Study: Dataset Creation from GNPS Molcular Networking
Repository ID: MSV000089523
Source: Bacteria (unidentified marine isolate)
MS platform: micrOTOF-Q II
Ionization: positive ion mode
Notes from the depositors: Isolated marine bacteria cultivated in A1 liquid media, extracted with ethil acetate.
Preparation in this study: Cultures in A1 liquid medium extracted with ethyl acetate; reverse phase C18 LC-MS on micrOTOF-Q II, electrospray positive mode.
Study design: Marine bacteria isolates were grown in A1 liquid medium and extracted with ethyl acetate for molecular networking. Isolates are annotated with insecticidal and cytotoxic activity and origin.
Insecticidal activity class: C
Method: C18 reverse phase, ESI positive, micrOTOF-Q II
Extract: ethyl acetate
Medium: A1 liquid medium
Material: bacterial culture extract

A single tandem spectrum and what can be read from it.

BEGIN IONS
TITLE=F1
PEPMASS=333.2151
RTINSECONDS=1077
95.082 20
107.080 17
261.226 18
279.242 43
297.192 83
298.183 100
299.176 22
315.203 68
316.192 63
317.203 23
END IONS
Precursor loses H2O to 315.203, 2 H2O to 297.192. No formula scored well. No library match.
